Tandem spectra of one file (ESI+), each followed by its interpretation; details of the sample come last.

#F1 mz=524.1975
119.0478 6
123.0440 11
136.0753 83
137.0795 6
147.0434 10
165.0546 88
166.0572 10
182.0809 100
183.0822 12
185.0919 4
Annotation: Low-mass fragments fit 136.0753 C8H10NO+, 123.0440 C7H7O2+. Possible markers: 136.0753 (tyrosine immonium). Formula: undetermined. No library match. Retention time: 0.4 min.

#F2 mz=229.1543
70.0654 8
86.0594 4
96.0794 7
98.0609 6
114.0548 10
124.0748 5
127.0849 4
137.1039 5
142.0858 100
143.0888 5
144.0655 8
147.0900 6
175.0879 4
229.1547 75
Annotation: Ion formula probably C11H21N2O3+. This spectrum alone may not be enough to confirm it. Retention time: 0.4 min.
Peaks:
- 70.0654 = C4H8N+
- 86.0594 = C4H8NO+
- 98.0609 = C5H8NO+
- 114.0548 = C5H8NO2+
- 124.0748 = C7H10NO+
- 142.0858 = C7H12NO2+ (loss of C4H9NO)
- 144.0655 = C6H10NO3+ (loss of C5H11N)
- 229.1547 = C11H21N2O3+ precursor
Possible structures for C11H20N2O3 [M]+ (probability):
- Tmap, CC(C(=O)N1CCCC1C(=O)[O-])[N+](C)(C)C, p=0.48
- not listed, p=0.52

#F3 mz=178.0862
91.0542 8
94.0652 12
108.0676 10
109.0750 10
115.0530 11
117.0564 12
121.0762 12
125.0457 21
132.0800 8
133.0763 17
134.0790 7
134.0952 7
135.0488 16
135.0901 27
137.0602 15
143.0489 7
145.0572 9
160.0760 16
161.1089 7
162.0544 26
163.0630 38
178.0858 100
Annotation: Composition C10H12NO2+; not identified further. Retention time: 0.5 min.

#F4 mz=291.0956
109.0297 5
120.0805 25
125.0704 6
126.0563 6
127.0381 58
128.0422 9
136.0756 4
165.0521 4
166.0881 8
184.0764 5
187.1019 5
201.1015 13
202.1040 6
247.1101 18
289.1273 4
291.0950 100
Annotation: Low-mass fragments fit 136.0756 C8H10NO+, 120.0805 C8H10N+. Possible markers: 120.0805 (phenylalanine immonium). Formula: undetermined. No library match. Retention time: 0.5 min.

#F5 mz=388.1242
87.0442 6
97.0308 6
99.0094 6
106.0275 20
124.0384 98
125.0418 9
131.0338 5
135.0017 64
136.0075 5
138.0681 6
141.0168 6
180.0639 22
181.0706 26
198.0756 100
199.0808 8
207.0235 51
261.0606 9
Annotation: Ion formula probably C16H22NO10+. Retention time: 0.6 min.
Peaks:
- 87.0442 = C4H7O2+
- 106.0275 = C6H4NO+
- 124.0384 = C6H6NO2+
- 131.0338 = C5H7O4+
- 181.0706 = C6H13O6+
- 198.0756 = C9H12NO4+
- 261.0606 = C10H13O8+

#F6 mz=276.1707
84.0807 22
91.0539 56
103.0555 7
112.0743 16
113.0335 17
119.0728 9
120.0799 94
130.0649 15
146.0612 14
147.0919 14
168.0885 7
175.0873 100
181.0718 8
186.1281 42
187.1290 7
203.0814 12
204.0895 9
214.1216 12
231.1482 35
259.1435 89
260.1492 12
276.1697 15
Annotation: Composition C15H22N3O2+; not identified further. Retention time: 0.7 min.
Peaks:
- 84.0807 = C5H10N+
- 91.0539 = C7H7+
- 113.0335 = C4H5N2O2+
- 120.0799 = C8H10N+
- 130.0649 = C9H8N+
- 147.0919 = C9H11N2+
- 186.1281 = C13H16N+ (loss of C2H6N2O2)
- 203.0814 = C11H11N2O2+ (loss of C4H11N)
- 214.1216 = C14H16NO+ (loss of CH6N2O)
- 231.1482 = C14H19N2O+ (loss of CH3NO)
- 259.1435 = C15H19N2O2+ (loss of NH3)
- 276.1697 = C15H22N3O2+ precursor
Possible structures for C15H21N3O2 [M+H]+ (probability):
- 3-(4-aminobutyl)-6-benzylpiperazine-2,5-dione, NCCCCC1NC(=O)C(Cc2ccccc2)NC1=O, p=0.41
- not listed, p=0.59

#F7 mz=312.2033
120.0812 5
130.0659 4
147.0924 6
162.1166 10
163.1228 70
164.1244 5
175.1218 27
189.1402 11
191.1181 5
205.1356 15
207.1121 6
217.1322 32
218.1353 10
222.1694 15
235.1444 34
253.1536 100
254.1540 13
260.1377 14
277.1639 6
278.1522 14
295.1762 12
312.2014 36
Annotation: Ion formula probably C14H26N5O3+. Retention time: 0.8 min.
Peaks:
- 120.0812 = C8H10N+
- 130.0659 = C9H8N+
- 163.1228 = C10H15N2+
- 175.1218 = C11H15N2+
- 191.1181 = C11H15N2O+
- 207.1121 = C11H15N2O2+
- 217.1322 = C13H17N2O+ (loss of CH9N3O2)
- 235.1444 = C13H19N2O2+ (loss of CH7N3O)
- 253.1536 = C13H21N2O3+ (loss of CH5N3)
- 295.1762 = C14H23N4O3+ (loss of NH3)
- 312.2014 = C14H26N5O3+ precursor

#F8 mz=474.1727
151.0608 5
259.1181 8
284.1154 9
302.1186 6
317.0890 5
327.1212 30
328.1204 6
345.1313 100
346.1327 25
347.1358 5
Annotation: Likely Folinic acid, Nc1nc(=O)c2c([nH]1)NCC(CNc1ccc(C(=O)NC(CCC(=O)O)C(=O)O)cc1)N2C=O (C20H23N7O7, [M+H]+). Likely class: Carboxylic acids and derivatives. Retention time: 1.0 min.
Peaks:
- 151.0608 = C6H7N4O+
Possible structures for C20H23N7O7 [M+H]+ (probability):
- Folinic acid, Nc1nc(=O)c2c([nH]1)NCC(CNc1ccc(C(=O)NC(CCC(=O)O)C(=O)O)cc1)N2C=O, p=0.74
- CN1C(=O)c2nc(N)nc(=O)n2CC1CNc1ccc(C(=O)NC(CCC(=O)O)C(=O)O)cc1, p=0.05
- 10-Formyltetrahydrofolate, Nc1nc2c(c(=O)[nH]1)NC(CN(C=O)c1ccc(C(=O)NC(CCC(=O)O)C(=O)O)cc1)CN2, p=0.03
- not listed, p=0.18

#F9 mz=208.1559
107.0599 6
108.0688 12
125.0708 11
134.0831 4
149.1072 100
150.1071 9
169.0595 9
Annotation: Ion formula probably C10H18N5+. This spectrum alone may not be enough to confirm it. Retention time: 1.1 min.
Peaks:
- 107.0599 = C6H7N2+
- 108.0688 = C6H8N2+•
- 149.1072 = C9H13N2+ (loss of CH5N3)

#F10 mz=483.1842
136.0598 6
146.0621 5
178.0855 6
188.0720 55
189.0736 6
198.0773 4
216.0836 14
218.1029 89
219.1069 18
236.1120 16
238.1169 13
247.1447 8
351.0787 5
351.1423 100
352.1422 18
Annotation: C19H27N6O9+; most likely C19H26N6O9 as [M+H]+. No structure assigned. Retention time: 1.4 min.
Peaks:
- 136.0598 = C4H10NO4+
- 178.0855 = C10H12NO2+
- 198.0773 = C10H8N5+
- 218.1029 = C10H12N5O+
- 236.1120 = C9H18NO6+
- 238.1169 = C9H14N6O2+•
- 247.1447 = C14H19N2O2+
Possible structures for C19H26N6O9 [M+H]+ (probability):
- O=C(O)CC(NC(=O)CCCCNc1ncnc2c1ncn2C1OC(CO)C(O)C1O)C(=O)O (in silico), p=0.13
- not listed, p=0.87

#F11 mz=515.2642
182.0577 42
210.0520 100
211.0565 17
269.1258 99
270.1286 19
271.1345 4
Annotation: Ion formula probably C28H36N4NaO4+. Retention time: 1.4 min.
Peaks:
- 182.0577 = C10H9NNaO+
- 210.0520 = C11H9NNaO2+
- 269.1258 = C14H18N2NaO2+

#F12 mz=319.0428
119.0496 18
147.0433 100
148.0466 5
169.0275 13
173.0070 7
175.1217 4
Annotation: Likely Coutaric acid, O=C(C=Cc1ccc(O)cc1)OC(C(=O)O)C(O)C(=O)O (C13H12O8, [M+Na]+). Retention time: 1.5 min.
Peaks:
- 119.0496 = C8H7O+ from *C=Cc1ccc(O)cc1
- 147.0433 = C9H7O2+ coumaroyl acylium
- 173.0070 = C6H5O6+
Possible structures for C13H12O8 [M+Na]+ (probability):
- Coutaric acid, O=C(C=Cc1ccc(O)cc1)OC(C(=O)O)C(O)C(=O)O, p=0.74
- O=C(C=Cc1ccc(O)cc1)OC(=O)C(O)C(O)C(=O)O, p=0.03
- not listed, p=0.23

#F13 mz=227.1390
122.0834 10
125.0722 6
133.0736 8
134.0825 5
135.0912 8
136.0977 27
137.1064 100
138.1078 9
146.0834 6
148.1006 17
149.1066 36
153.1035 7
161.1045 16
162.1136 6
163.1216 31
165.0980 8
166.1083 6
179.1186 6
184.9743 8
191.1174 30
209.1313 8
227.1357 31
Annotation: C11H19N2O3+; most likely C11H18N2O3 as [M+H]+. No structure assigned. This spectrum alone may not be enough to confirm it. Retention time: 1.9 min.
Peaks:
- 122.0834 = C7H10N2+•
- 135.0912 = C8H11N2+ (loss of C3H8O3)
- 137.1064 = C8H13N2+ (loss of C3H6O3)
- 149.1066 = C9H13N2+ (loss of C2H6O3)
- 191.1174 = C11H15N2O+ (loss of 2 H2O)

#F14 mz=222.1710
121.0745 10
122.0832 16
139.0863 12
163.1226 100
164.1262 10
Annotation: Ion formula probably C11H20N5+. This spectrum alone may not be enough to confirm it. Retention time: 2.0 min.
Peaks:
- 122.0832 = C7H10N2+•
- 163.1226 = C10H15N2+ (loss of CH5N3)

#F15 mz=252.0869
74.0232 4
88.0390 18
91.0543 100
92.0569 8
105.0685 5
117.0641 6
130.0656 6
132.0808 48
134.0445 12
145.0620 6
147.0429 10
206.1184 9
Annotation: C12H14NO5+; most likely C12H13NO5 as [M+H]+. No structure assigned. Retention time: 2.4 min.
Peaks:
- 74.0232 = C2H4NO2+
- 88.0390 = C3H6NO2+
- 91.0543 = C7H7+
- 130.0656 = C9H8N+
- 132.0808 = C9H10N+
- 134.0445 = C4H8NO4+
- 147.0429 = C9H7O2+
Possible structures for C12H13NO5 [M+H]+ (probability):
- 2-[carboxymethyl-(2-phenylacetyl)amino]acetic acid, O=C(O)CN(CC(=O)O)C(=O)Cc1ccccc1, p=0.15
- Phenylacetylaspartic acid, O=C(O)CC(NC(=O)Cc1ccccc1)C(=O)O, p=0.03
- not listed, p=0.82

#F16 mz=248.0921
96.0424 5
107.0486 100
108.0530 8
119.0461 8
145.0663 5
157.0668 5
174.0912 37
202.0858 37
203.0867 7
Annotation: Ion formula probably C13H14NO4+. Retention time: 2.6 min.
Peaks:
- 107.0486 = C7H7O+
- 174.0912 = C11H12NO+ (loss of C2H2O3)
- 202.0858 = C12H12NO2+ (loss of CH2O2)

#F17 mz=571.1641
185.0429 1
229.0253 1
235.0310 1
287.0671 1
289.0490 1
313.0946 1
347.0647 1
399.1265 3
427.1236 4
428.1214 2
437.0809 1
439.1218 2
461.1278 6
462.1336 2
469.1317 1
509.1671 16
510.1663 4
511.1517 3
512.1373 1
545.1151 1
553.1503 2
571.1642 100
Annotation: Composition C23H32NaO15+; not identified further. This scan alone may not settle the call. Retention time: 2.8 min.

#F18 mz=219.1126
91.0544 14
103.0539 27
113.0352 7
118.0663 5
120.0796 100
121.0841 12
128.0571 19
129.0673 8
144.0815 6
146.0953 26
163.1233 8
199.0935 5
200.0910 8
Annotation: Ion formula probably C12H15N2O2+. This spectrum alone may not be enough to confirm it. Retention time: 2.9 min.
Peaks:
- 91.0544 = C7H7+
- 103.0539 = C8H7+
- 113.0352 = C4H5N2O2+
- 120.0796 = C8H10N+ (loss of C4H5NO2)
- 144.0815 = C10H10N+ (loss of C2H5NO2)
- 146.0953 = C10H12N+ (loss of C2H3NO2)
- 163.1233 = C10H15N2+ (loss of C2O2)
Possible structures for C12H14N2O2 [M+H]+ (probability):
- Cyclo(L-Phe-Ala), CC1NC(=O)C(Cc2ccccc2)NC1=O, p=0.28
- not listed, p=0.72

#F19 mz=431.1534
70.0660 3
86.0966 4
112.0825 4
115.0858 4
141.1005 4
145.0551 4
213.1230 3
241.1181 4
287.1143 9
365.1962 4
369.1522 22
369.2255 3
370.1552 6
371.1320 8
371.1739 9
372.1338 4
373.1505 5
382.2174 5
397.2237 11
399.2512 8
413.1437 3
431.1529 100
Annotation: Precursor loses C2H4O2 to 371.1320. Low-mass fragments fit 115.0858 C5H11N2O+, 86.0966 C5H12N+. Possible markers: 86.0966 (leucine or isoleucine immonium). Formula: undetermined. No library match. Retention time: 3.0 min.

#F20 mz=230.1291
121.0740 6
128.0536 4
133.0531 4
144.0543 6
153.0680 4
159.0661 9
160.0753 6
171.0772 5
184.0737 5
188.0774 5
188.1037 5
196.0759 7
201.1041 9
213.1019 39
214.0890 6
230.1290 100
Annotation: Ion formula probably C13H16N3O+. This spectrum alone may not be enough to confirm it. Retention time: 3.1 min.

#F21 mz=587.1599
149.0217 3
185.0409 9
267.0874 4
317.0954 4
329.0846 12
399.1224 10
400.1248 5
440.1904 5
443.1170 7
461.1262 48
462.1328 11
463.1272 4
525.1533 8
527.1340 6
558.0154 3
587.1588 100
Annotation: Tentatively Cc1occc(=O)c1OC1OC(COC(=O)CC(C)(O)CC(=O)O)C(O)C(O)C1OC1OCC(O)(CO)C1O or a related isomer (C23H32O16, [M+Na]+). Retention time: 3.1 min.
Peaks:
- 185.0409 = C6H10NaO5+
- 462.1328 = C17H27NaO13+•
- 527.1340 = C21H28NaO14+ (loss of C2H4O2)
- 587.1588 = C23H32NaO16+ precursor
Possible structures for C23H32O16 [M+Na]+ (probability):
- Cc1occc(=O)c1OC1OC(COC(=O)CC(C)(O)CC(=O)O)C(O)C(O)C1OC1OCC(O)(CO)C1O, p=0.67
- not listed, p=0.33

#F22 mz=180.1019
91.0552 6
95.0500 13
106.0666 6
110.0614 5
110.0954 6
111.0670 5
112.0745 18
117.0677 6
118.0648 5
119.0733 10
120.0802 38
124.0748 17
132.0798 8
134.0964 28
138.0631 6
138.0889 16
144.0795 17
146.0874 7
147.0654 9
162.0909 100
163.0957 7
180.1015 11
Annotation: Ion formula probably C10H14NO2+. This spectrum alone may not be enough to confirm it. Retention time: 3.2 min.
Peaks:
- 110.0954 = C7H12N+ (loss of C3H2O2)
- 118.0648 = C8H8N+ (loss of C2H6O2)
- 119.0733 = C8H9N+•
- 120.0802 = C8H10N+ (loss of C2H4O2)
- 124.0748 = C7H10NO+ (loss of C3H4O)
- 132.0798 = C9H10N+ (loss of CH4O2)
- 134.0964 = C9H12N+ (loss of CH2O2)
- 144.0795 = C10H10N+ (loss of 2 H2O)
- 162.0909 = C10H12NO+ (loss of H2O)
- 180.1015 = C10H14NO2+ precursor

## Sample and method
Source given for the study: food metagenome
MS platform: maXis
Preparation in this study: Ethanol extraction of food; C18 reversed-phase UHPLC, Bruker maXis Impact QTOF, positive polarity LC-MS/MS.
Sample: extract: ethanol; method: C18 RP-UHPLC, positive mode, maXis Impact; material: MMs_Peanut_Chocolate_Candies
Dataset: GFOP - Food - Plate23 candy complex
Keywords: Global FoodOmics, GFOP, food, candy, complex foods, metabolome
Repository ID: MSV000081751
